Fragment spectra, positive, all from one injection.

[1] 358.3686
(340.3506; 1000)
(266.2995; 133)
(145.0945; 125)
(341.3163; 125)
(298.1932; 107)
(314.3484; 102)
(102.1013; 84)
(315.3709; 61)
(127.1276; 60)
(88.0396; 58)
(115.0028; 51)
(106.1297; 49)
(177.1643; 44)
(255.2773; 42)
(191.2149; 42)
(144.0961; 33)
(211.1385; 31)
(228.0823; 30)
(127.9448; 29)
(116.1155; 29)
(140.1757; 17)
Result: Tentative composition C22H48NO2+. A better scan would help confirm this. RT 17.8 min.

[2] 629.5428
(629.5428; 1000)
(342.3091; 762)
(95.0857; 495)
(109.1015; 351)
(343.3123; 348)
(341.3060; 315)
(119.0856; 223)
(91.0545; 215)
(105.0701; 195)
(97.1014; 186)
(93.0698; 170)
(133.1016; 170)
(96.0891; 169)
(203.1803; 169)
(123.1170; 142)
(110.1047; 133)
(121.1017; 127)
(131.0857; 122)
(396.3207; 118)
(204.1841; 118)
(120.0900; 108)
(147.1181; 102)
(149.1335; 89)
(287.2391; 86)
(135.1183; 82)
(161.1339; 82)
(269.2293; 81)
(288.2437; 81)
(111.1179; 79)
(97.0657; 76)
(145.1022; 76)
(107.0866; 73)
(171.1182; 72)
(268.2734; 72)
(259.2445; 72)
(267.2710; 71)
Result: Low-mass fragments fit 133.1016 C10H13+, 131.0857 C10H11+, 123.1170 C9H15+, 121.1017 C9H13+, 119.0856 C9H11+, 109.1015 C8H13+, 105.0701 C8H9+, 97.1014 C7H13+, 95.0857 C7H11+, 93.0698 C7H9+, 91.0545 C7H7+. Formula: undetermined. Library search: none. RT 17.3 min.

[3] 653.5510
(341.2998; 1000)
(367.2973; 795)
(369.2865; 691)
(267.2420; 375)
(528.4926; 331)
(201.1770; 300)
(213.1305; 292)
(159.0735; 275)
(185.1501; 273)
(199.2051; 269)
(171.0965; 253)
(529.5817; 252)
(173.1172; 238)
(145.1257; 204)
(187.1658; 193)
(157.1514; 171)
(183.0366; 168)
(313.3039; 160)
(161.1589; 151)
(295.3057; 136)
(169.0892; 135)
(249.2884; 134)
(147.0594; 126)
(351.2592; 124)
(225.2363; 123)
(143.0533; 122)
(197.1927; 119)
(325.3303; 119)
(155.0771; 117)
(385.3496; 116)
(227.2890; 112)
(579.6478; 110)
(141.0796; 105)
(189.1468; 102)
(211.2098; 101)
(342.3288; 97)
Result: Composition C43H73O4+; not identified further. A better scan would help confirm this. Much of the strong signal is not assigned to this ion. RT 17.5 min.

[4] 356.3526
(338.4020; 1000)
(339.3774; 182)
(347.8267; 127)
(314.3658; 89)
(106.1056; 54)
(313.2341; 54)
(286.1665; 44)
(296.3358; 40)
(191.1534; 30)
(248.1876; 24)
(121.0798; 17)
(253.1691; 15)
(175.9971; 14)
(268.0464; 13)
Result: Tentative composition C22H46NO2+. Much of the strong signal is not assigned to this ion. RT 17.6 min.

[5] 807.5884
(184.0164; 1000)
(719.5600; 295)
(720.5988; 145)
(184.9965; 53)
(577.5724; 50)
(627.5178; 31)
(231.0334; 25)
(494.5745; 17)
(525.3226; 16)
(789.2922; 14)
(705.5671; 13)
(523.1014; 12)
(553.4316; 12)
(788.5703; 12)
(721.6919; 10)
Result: Likely the lipid PC 34:2;O2 (C42H80NO10P, [M+NH4]+). A better scan would help confirm this. RT 17.3 min.
Peaks:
184.0164: C7H7NO3P+
184.9965: C2H6N2O6P+

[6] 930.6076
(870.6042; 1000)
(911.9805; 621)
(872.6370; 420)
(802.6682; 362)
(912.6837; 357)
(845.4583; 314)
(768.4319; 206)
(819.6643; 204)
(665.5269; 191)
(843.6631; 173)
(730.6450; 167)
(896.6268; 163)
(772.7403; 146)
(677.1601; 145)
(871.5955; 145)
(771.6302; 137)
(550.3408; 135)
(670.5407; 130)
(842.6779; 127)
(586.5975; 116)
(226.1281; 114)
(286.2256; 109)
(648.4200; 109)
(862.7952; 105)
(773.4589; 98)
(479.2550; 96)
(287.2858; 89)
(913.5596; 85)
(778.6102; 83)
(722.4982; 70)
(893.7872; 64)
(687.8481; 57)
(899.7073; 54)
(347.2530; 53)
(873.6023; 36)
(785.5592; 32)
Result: Tentative composition C49H89NO13P+. Much of the strong signal is not assigned to this ion. RT 17.5 min.

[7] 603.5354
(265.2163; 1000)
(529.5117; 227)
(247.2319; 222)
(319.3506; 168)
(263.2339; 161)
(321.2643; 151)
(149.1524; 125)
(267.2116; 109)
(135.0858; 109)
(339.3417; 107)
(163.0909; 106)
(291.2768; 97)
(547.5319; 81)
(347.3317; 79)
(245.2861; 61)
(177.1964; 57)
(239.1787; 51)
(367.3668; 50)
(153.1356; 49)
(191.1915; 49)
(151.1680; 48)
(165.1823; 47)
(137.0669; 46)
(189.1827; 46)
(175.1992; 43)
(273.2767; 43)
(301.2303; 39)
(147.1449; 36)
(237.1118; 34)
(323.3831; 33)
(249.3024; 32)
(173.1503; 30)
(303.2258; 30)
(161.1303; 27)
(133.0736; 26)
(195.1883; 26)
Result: Tentative composition C39H71O4+. Much of the strong signal is not assigned to this ion. RT 17.5 min.

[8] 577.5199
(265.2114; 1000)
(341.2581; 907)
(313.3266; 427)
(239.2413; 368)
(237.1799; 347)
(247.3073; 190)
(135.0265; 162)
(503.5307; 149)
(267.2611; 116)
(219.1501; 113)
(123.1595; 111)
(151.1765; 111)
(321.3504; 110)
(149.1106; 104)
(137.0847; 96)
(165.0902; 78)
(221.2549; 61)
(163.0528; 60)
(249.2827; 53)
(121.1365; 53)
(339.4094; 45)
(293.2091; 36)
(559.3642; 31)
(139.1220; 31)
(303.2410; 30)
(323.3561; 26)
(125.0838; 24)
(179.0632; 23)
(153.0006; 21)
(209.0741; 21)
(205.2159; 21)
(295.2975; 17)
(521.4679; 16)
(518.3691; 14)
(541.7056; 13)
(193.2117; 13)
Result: Composition C37H69O4+; not identified further. A better scan would help confirm this. Much of the strong signal is not assigned to this ion. RT 17.4 min.

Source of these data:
Sample origin: Homo sapiens
Mass spectrometer: LTQ Orbitrap Velos
Preparation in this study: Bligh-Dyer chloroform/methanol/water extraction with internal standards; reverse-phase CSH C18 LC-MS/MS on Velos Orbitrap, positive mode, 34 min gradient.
Material: cells
Strain: HEK293T
Time: 48 h
Treatment: empty vector control (PLVX)
Dataset: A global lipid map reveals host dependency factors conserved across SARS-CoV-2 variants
